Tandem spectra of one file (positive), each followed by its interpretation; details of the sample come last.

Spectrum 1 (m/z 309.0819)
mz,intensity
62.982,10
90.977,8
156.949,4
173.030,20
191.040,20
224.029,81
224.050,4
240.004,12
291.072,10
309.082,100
Formula candidates: C15H18ClN2OS+, score 0.52. If right, neutral C15H17ClN2OS, [M+H]+. Assuming C15H18ClN2OS+: peaks explained: 291.072 C15H16ClN2S+, 224.029 C11H11ClNS+, 191.040 C7H12ClN2S+. Losses from the precursor: H2O to 291.072. Observed at 397 s.

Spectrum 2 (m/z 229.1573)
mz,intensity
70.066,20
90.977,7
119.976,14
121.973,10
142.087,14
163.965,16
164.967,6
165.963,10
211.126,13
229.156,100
Not annotated. Observed at 417 s.

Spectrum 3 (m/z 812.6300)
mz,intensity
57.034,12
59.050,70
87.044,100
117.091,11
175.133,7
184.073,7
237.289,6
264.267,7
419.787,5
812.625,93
Fragments with one fitting formula: 87.044 C4H7O2+, 59.050 C3H7O+, 57.034 C3H5O+. Observed at 459 s.

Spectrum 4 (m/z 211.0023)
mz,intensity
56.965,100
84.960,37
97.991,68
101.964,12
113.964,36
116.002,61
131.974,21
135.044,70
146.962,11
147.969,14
Unassigned. Observed at 480 s.

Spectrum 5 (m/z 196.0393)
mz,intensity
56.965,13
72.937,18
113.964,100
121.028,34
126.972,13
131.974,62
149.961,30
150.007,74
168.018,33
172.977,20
Reads as inorganic or metal-containing ion. (p = 0.80). Observed at 483 s.

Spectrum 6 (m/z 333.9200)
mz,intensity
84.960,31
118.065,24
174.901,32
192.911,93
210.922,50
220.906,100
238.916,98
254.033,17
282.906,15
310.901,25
Reads as inorganic or metal-containing ion. (p = 0.80). Observed at 485 s.

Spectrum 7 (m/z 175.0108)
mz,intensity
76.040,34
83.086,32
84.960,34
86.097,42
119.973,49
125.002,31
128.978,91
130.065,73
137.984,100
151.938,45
No confident match or formula. Observed at 496 s.

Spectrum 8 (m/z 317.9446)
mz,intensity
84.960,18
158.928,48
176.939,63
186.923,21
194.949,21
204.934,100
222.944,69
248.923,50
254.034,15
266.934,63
Reads as inorganic or metal-containing ion. (p = 0.65). Observed at 497 s.

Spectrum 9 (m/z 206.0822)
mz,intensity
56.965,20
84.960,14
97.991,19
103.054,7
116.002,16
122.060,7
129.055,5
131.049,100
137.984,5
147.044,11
Ion formula C11H12NO3+; adduct and structure open. A better scan would help confirm this. (p = 0.91). Observed at 498 s.
Fragment ions: 103.054: C8H7+ | 122.060: C7H8NO+ (loss of C4H4O2) | 129.055: C6H9O3+ (loss of C5H3N) | 131.049: C9H7O+ (loss of C2H5NO2) | 147.044: C9H7O2+ (loss of C2H5NO)

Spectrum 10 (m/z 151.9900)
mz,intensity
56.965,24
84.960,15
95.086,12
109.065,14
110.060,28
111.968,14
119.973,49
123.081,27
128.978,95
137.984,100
Not annotated. Observed at 507 s.

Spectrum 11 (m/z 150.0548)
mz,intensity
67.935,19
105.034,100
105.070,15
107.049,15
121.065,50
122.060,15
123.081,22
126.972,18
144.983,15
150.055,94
Ion formula C8H8NO2+; adduct and structure open. Observed at 536 s.

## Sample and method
Organism: Homo sapiens
MS platform: Q Exactive
Clinical group: healthy
Extract: methanol
Material: urine
Method: C18 positive ESI, Q Exactive
Data set: Amerindians UrbanizationGradient
